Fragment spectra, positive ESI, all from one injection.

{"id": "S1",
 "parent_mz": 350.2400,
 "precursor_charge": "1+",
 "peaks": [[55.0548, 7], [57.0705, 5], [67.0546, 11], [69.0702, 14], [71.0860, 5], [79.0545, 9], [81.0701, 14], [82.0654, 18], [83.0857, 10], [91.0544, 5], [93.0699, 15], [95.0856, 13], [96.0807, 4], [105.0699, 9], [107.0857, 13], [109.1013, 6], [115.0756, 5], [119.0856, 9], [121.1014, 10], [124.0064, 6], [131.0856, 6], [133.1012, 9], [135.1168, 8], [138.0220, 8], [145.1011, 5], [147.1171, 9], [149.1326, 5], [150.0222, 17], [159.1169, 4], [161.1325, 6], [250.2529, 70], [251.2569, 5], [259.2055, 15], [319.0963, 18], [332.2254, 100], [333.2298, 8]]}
By mass alone: 149.1326 C11H17+, 147.1171 C11H15+, 145.1011 C11H13+, 135.1168 C10H15+, 133.1012 C10H13+, 131.0856 C10H11+, 121.1014 C9H13+, 119.0856 C9H11+, 109.1013 C8H13+, 107.0857 C8H11+, 105.0699 C8H9+, 95.0856 C7H11+, 93.0699 C7H9+, 83.0857 C6H11+, 82.0654 C5H8N+, 81.0701 C6H9+, 79.0545 C6H7+, 69.0702 C5H9+, 67.0546 C5H7+, 57.0705 C4H9+, 55.0548 C4H7+. No formula scored well. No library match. tR 3.9 min.

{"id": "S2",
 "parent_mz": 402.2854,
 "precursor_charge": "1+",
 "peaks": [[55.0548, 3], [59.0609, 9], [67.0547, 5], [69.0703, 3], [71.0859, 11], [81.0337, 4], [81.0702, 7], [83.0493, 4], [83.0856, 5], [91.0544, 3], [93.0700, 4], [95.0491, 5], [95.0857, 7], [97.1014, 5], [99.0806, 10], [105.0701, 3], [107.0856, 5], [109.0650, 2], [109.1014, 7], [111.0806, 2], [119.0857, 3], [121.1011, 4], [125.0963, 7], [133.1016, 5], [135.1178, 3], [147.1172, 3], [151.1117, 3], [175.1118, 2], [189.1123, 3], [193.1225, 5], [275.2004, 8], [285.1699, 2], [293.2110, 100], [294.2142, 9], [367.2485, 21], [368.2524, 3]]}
Tentatively the lipid MG 18:3;O2 (C21H36O6, [M+NH4]+). tR 3.8 min.
Annotated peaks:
m/z 367.2485 C21H35O5+
m/z 293.2110 C18H29O3+
m/z 275.2004 C18H27O2+
m/z 193.1225 C12H17O2+
m/z 133.1016 C10H13+
m/z 125.0963 C8H13O+
m/z 109.1014 C8H13+
m/z 107.0856 C8H11+
m/z 99.0806 C6H11O+
m/z 97.1014 C7H13+
m/z 95.0857 C7H11+
m/z 95.0491 C6H7O+
m/z 83.0856 C6H11+
m/z 81.0702 C6H9+
m/z 71.0859 C5H11+
m/z 67.0547 C5H7+

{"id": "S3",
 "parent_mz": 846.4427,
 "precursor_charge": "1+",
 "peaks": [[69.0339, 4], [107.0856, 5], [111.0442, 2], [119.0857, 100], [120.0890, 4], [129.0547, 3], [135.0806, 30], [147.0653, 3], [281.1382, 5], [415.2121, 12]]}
Tentative composition C48H64NO12+. Another ion of the same compound would help confirm this. tR 3.9 min.
Annotated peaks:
m/z 415.2121 C24H31O6+
m/z 281.1382 C15H21O5+
m/z 135.0806 C9H11O+
m/z 119.0857 C9H11+
m/z 107.0856 C8H11+

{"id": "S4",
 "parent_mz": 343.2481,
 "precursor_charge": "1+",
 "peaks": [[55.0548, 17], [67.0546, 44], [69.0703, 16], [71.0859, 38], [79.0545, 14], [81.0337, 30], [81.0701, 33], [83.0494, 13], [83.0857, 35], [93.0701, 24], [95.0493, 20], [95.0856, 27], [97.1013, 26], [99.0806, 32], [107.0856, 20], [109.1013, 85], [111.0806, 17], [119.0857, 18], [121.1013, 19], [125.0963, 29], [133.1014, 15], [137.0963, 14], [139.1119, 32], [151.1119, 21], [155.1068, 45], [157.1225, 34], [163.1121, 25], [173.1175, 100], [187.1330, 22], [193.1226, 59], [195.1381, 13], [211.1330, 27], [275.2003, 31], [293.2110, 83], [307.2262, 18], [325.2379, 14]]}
Tentatively the lipid FA 18:2;O3 methyl ester (C19H34O5, [M+H]+). tR 3.8 min.
Annotated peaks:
m/z 325.2379 C19H33O4+
m/z 307.2262 C19H31O3+
m/z 293.2110 C18H29O3+
m/z 275.2003 C18H27O2+
m/z 211.1330 C12H19O3+
m/z 195.1381 C12H19O2+
m/z 187.1330 C10H19O3+
m/z 173.1175 C9H17O3+
m/z 163.1121 C11H15O+
m/z 157.1225 C9H17O2+
m/z 155.1068 C9H15O2+
m/z 151.1119 C10H15O+
m/z 139.1119 C9H15O+
m/z 137.0963 C9H13O+
m/z 133.1014 C10H13+
m/z 125.0963 C8H13O+
m/z 121.1013 C9H13+
m/z 119.0857 C9H11+
m/z 111.0806 C7H11O+
m/z 109.1013 C8H13+
m/z 107.0856 C8H11+
m/z 99.0806 C6H11O+
m/z 97.1013 C7H13+
m/z 95.0856 C7H11+
m/z 95.0493 C6H7O+
m/z 93.0701 C7H9+
m/z 83.0857 C6H11+
m/z 83.0494 C5H7O+
m/z 81.0701 C6H9+
m/z 81.0337 C5H5O+
m/z 79.0545 C6H7+
m/z 71.0859 C5H11+
m/z 69.0703 C5H9+
m/z 67.0546 C5H7+
m/z 55.0548 C4H7+

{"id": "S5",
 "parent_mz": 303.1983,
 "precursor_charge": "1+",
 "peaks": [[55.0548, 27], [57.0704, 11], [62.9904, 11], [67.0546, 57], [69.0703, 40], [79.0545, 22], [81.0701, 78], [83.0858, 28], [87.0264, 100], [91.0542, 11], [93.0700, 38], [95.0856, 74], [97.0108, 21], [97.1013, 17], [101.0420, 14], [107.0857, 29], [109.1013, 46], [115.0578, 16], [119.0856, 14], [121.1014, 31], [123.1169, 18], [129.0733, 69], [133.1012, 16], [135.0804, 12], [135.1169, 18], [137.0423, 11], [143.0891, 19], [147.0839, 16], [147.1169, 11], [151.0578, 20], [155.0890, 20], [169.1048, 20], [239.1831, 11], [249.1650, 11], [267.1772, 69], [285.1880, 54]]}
Tentative composition C19H27O3+. tR 3.9 min.
Annotated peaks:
m/z 249.1650 C19H21+
m/z 147.1169 C11H15+
m/z 135.1169 C10H15+
m/z 135.0804 C9H11O+
m/z 133.1012 C10H13+
m/z 123.1169 C9H15+
m/z 121.1014 C9H13+
m/z 119.0856 C9H11+
m/z 109.1013 C8H13+
m/z 107.0857 C8H11+
m/z 97.1013 C7H13+
m/z 95.0856 C7H11+
m/z 93.0700 C7H9+
m/z 91.0542 C7H7+
m/z 83.0858 C6H11+
m/z 81.0701 C6H9+
m/z 79.0545 C6H7+
m/z 69.0703 C5H9+
m/z 67.0546 C5H7+
m/z 57.0704 C4H9+
m/z 55.0548 C4H7+

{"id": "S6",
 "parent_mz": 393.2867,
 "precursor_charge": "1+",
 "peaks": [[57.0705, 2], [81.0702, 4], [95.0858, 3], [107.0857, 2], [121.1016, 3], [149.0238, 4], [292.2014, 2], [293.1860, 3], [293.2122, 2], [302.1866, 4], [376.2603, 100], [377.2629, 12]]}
Tentatively CC(C)(C)C(=O)Nc1cc(NC(=O)C(C)(C)C)cc(NC(=O)C(C)(C)C)c1 (C21H33N3O3, [M+NH4]+). Class: Benzene and substituted derivatives. tR 3.7 min.
Ranked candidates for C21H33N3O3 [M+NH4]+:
CC(C)(C)C(=O)Nc1cc(NC(=O)C(C)(C)C)cc(NC(=O)C(C)(C)C)c1: 0.53
other: 0.47
Annotated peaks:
m/z 376.2603 C21H34N3O3+
m/z 149.0238 C8H5O3+

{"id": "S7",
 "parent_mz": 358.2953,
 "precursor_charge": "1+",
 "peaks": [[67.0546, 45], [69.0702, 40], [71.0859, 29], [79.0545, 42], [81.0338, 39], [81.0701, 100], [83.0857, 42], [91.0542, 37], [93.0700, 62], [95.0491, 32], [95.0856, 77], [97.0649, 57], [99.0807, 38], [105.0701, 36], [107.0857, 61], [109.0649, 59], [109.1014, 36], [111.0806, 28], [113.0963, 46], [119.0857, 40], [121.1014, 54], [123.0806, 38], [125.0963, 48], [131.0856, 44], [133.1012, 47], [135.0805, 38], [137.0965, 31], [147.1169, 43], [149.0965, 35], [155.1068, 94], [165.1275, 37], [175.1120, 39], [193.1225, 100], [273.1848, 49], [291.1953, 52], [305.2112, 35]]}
Likely formula C20H36O4 ([M+NH4]+, ion C20H40NO4+). tR 3.9 min.
Annotated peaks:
m/z 193.1225 C12H17O2+
m/z 175.1120 C12H15O+
m/z 165.1275 C11H17O+
m/z 155.1068 C9H15O2+
m/z 149.0965 C10H13O+
m/z 147.1169 C11H15+
m/z 137.0965 C9H13O+
m/z 135.0805 C9H11O+
m/z 133.1012 C10H13+
m/z 131.0856 C10H11+
m/z 125.0963 C8H13O+
m/z 123.0806 C8H11O+
m/z 121.1014 C9H13+
m/z 119.0857 C9H11+
m/z 113.0963 C7H13O+
m/z 111.0806 C7H11O+
m/z 109.1014 C8H13+
m/z 109.0649 C7H9O+
m/z 107.0857 C8H11+
m/z 105.0701 C8H9+
m/z 99.0807 C6H11O+
m/z 97.0649 C6H9O+
m/z 95.0856 C7H11+
m/z 95.0491 C6H7O+
m/z 93.0700 C7H9+
m/z 91.0542 C7H7+
m/z 83.0857 C6H11+
m/z 81.0701 C6H9+
m/z 81.0338 C5H5O+
m/z 79.0545 C6H7+
m/z 71.0859 C5H11+
m/z 69.0702 C5H9+
m/z 67.0546 C5H7+

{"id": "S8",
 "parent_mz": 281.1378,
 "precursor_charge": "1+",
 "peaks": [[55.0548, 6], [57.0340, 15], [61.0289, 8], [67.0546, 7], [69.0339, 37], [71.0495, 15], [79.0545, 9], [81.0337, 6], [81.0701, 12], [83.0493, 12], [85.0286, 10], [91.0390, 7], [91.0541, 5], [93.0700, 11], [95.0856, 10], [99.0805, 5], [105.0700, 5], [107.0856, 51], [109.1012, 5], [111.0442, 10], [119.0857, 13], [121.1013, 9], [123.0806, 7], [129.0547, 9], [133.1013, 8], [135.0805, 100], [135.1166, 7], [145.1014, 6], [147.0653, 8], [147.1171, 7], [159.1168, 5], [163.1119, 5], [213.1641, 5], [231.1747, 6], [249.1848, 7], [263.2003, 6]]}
The ion is C15H21O5+. This scan alone may not settle the call. tR 3.9 min.
Annotated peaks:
m/z 163.1119 C11H15O+
m/z 159.1168 C12H15+
m/z 147.1171 C11H15+
m/z 147.0653 C6H11O4+
m/z 145.1014 C11H13+
m/z 135.1166 C10H15+
m/z 135.0805 C9H11O+
m/z 133.1013 C10H13+
m/z 129.0547 C6H9O3+
m/z 123.0806 C8H11O+
m/z 121.1013 C9H13+
m/z 119.0857 C9H11+
m/z 111.0442 C6H7O2+
m/z 109.1012 C8H13+
m/z 107.0856 C8H11+
m/z 105.0700 C8H9+
m/z 99.0805 C6H11O+
m/z 95.0856 C7H11+
m/z 93.0700 C7H9+
m/z 91.0541 C7H7+
m/z 91.0390 C3H7O3+
m/z 85.0286 C4H5O2+
m/z 83.0493 C5H7O+
m/z 81.0701 C6H9+
m/z 81.0337 C5H5O+
m/z 79.0545 C6H7+
m/z 71.0495 C4H7O+
m/z 69.0339 C4H5O+
m/z 67.0546 C5H7+
m/z 61.0289 C2H5O2+
m/z 57.0340 C3H5O+
m/z 55.0548 C4H7+

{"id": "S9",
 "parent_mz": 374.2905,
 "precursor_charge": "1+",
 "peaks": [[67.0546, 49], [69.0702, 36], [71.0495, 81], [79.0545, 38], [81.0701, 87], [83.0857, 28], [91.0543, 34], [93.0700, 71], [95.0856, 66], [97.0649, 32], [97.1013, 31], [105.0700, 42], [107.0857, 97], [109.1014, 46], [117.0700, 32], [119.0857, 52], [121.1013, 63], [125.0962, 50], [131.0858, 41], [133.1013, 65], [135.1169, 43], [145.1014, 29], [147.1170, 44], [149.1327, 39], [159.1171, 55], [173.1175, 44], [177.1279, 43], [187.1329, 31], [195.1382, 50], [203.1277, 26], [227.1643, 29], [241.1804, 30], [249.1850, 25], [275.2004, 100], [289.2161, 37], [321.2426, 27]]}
Likely formula C20H36O5 ([M+NH4]+, ion C20H40NO5+). tR 3.9 min.
Annotated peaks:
m/z 321.2426 C20H33O3+
m/z 289.2161 C19H29O2+
m/z 275.2004 C18H27O2+
m/z 241.1804 C14H25O3+
m/z 227.1643 C13H23O3+
m/z 203.1277 C10H19O4+
m/z 195.1382 C12H19O2+
m/z 187.1329 C10H19O3+
m/z 177.1279 C12H17O+
m/z 173.1175 C9H17O3+
m/z 159.1171 C12H15+
m/z 149.1327 C11H17+
m/z 147.1170 C11H15+
m/z 145.1014 C11H13+
m/z 135.1169 C10H15+
m/z 133.1013 C10H13+
m/z 131.0858 C10H11+
m/z 125.0962 C8H13O+
m/z 121.1013 C9H13+
m/z 119.0857 C9H11+
m/z 117.0700 C9H9+
m/z 109.1014 C8H13+
m/z 107.0857 C8H11+
m/z 105.0700 C8H9+
m/z 97.1013 C7H13+
m/z 97.0649 C6H9O+
m/z 95.0856 C7H11+
m/z 93.0700 C7H9+
m/z 91.0543 C7H7+
m/z 83.0857 C6H11+
m/z 81.0701 C6H9+
m/z 79.0545 C6H7+
m/z 71.0495 C4H7O+
m/z 69.0702 C5H9+
m/z 67.0546 C5H7+

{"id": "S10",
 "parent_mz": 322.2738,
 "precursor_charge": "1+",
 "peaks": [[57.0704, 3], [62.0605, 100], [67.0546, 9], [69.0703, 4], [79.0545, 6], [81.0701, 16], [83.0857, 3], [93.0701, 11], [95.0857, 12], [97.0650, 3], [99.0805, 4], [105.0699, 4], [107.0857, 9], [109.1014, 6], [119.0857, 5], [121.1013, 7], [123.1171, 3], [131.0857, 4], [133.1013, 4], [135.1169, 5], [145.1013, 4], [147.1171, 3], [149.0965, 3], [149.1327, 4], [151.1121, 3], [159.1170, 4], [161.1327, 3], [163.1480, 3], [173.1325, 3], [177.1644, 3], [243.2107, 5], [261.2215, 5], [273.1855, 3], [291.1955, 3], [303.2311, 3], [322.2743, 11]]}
Tentatively the lipid NAE 18:3 (C20H35NO2, [M+H]+). tR 3.8 min.
Annotated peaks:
m/z 322.2743 precursor
m/z 261.2215 C18H29O+
m/z 243.2107 C18H27+
m/z 145.1013 C11H13+
m/z 135.1169 C10H15+
m/z 131.0857 C10H11+
m/z 121.1013 C9H13+
m/z 119.0857 C9H11+
m/z 109.1014 C8H13+
m/z 107.0857 C8H11+
m/z 95.0857 C7H11+
m/z 93.0701 C7H9+
m/z 81.0701 C6H9+
m/z 79.0545 C6H7+
m/z 69.0703 C5H9+
m/z 67.0546 C5H7+
m/z 62.0605 C2H8NO+

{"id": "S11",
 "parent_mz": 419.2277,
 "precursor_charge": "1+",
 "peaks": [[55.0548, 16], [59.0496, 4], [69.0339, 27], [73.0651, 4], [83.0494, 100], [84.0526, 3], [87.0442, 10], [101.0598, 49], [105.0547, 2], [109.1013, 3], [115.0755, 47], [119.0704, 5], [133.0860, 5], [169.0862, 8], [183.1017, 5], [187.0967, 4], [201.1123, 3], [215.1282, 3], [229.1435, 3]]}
Likely formula C20H34O9 ([M+H]+, ion C20H35O9+). tR 3.8 min.
Annotated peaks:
m/z 183.1017 C10H15O3+
m/z 169.0862 C9H13O3+
m/z 133.0860 C6H13O3+
m/z 119.0704 C5H11O3+
m/z 115.0755 C6H11O2+
m/z 101.0598 C5H9O2+
m/z 87.0442 C4H7O2+
m/z 83.0494 C5H7O+
m/z 73.0651 C4H9O+
m/z 69.0339 C4H5O+
m/z 59.0496 C3H7O+
m/z 55.0548 C4H7+

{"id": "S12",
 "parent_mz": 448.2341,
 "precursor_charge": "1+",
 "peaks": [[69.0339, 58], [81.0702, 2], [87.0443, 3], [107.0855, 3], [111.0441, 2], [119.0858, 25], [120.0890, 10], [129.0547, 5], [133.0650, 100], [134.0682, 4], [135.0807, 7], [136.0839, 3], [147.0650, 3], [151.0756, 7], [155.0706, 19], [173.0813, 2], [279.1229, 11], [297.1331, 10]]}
Likely formula C24H30O7 ([M+NH4]+, ion C24H34NO7+). This scan alone may not settle the call. tR 3.8 min.
Annotated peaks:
m/z 297.1331 C15H21O6+
m/z 279.1229 C15H19O5+
m/z 155.0706 C8H11O3+
m/z 151.0756 C9H11O2+
m/z 135.0807 C9H11O+
m/z 133.0650 C9H9O+
m/z 129.0547 C6H9O3+
m/z 119.0858 C9H11+
m/z 69.0339 C4H5O+

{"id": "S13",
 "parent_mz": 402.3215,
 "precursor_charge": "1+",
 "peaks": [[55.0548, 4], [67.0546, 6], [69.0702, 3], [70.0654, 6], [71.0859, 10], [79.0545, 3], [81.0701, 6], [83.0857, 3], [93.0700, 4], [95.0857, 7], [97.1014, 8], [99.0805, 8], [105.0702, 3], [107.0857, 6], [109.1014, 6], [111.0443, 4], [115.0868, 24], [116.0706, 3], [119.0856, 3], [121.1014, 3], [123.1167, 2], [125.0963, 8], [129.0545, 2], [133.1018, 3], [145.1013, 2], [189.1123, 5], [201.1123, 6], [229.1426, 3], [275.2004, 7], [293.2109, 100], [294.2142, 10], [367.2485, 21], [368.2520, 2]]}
Tentative composition C22H44NO5+. This scan alone may not settle the call. Some main peaks are unassigned, so the spectrum may be mixed. tR 3.9 min.

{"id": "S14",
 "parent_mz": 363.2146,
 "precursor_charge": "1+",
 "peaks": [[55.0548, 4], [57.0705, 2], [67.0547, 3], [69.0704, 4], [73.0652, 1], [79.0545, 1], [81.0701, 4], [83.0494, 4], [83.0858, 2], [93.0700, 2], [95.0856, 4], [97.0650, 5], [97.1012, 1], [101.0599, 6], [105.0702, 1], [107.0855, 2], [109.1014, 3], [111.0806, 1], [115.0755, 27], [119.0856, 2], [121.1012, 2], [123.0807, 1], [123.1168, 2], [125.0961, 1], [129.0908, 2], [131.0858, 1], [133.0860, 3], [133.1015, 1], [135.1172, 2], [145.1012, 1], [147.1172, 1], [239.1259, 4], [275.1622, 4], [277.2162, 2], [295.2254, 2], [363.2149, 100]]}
Tentative composition C21H31O5+. This scan alone may not settle the call. tR 3.7 min.
Annotated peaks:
m/z 363.2149 precursor
m/z 277.2162 C18H29O2+
m/z 147.1172 C11H15+
m/z 145.1012 C11H13+
m/z 135.1172 C10H15+
m/z 133.1015 C10H13+
m/z 131.0858 C10H11+
m/z 129.0908 C7H13O2+
m/z 125.0961 C8H13O+
m/z 123.1168 C9H15+
m/z 123.0807 C8H11O+
m/z 121.1012 C9H13+
m/z 119.0856 C9H11+
m/z 115.0755 C6H11O2+
m/z 111.0806 C7H11O+
m/z 109.1014 C8H13+
m/z 107.0855 C8H11+
m/z 105.0702 C8H9+
m/z 101.0599 C5H9O2+
m/z 97.1012 C7H13+
m/z 97.0650 C6H9O+
m/z 95.0856 C7H11+
m/z 93.0700 C7H9+
m/z 83.0858 C6H11+
m/z 83.0494 C5H7O+
m/z 81.0701 C6H9+
m/z 79.0545 C6H7+
m/z 73.0652 C4H9O+
m/z 69.0704 C5H9+
m/z 67.0547 C5H7+
m/z 57.0705 C4H9+
m/z 55.0548 C4H7+

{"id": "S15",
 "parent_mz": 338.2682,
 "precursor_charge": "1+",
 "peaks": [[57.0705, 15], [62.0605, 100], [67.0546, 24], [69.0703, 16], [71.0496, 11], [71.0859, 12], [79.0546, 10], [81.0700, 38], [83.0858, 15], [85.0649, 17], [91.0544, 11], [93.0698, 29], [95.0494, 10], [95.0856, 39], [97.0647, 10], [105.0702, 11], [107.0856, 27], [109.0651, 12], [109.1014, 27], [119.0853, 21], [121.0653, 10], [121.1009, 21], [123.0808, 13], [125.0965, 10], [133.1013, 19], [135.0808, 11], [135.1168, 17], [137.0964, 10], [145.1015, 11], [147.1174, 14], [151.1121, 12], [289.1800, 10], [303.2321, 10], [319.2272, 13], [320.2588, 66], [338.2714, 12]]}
Tentatively the lipid NAE 18:3;O (C20H35NO3, [M+H]+). tR 3.9 min.
Annotated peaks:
m/z 338.2714 precursor
m/z 320.2588 C20H34NO2+
m/z 303.2321 C20H31O2+
m/z 151.1121 C10H15O+
m/z 147.1174 C11H15+
m/z 145.1015 C11H13+
m/z 137.0964 C9H13O+
m/z 135.1168 C10H15+
m/z 135.0808 C9H11O+
m/z 133.1013 C10H13+
m/z 125.0965 C8H13O+
m/z 123.0808 C8H11O+
m/z 121.1009 C9H13+
m/z 121.0653 C8H9O+
m/z 119.0853 C9H11+
m/z 109.1014 C8H13+
m/z 109.0651 C7H9O+
m/z 107.0856 C8H11+
m/z 105.0702 C8H9+
m/z 97.0647 C6H9O+
m/z 95.0856 C7H11+
m/z 95.0494 C6H7O+
m/z 93.0698 C7H9+
m/z 91.0544 C7H7+
m/z 85.0649 C5H9O+
m/z 83.0858 C6H11+
m/z 81.0700 C6H9+
m/z 79.0546 C6H7+
m/z 71.0859 C5H11+
m/z 71.0496 C4H7O+
m/z 69.0703 C5H9+
m/z 67.0546 C5H7+
m/z 62.0605 C2H8NO+
m/z 57.0705 C4H9+

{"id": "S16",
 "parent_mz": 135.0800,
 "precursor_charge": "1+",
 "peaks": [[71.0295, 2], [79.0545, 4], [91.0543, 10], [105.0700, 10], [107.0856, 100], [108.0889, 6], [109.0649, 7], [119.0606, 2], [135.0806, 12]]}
Likely formula C9H10O ([M+H]+, ion C9H11O+). Class: Benzene and substituted derivatives. tR 3.8 min.
Ranked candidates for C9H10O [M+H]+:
3,4-Dimethylbenzaldehyde, Cc1ccc(C=O)cc1C: 0.15
2,4-Dimethylbenzaldehyde, Cc1ccc(C=O)c(C)c1: 0.07
3,5-Dimethylbenzaldehyde, Cc1cc(C)cc(C=O)c1: 0.04
other: 0.74
Annotated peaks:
m/z 135.0806 precursor
m/z 109.0649 C7H9O+
m/z 107.0856 C8H11+
m/z 105.0700 C8H9+
m/z 91.0543 C7H7+

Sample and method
Source given for the study: environmental samples
Acquired on: Q Exactive
Preparation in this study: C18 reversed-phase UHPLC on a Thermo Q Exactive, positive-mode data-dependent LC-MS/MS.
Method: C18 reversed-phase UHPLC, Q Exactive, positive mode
Title: EMP 500 Metabolomics
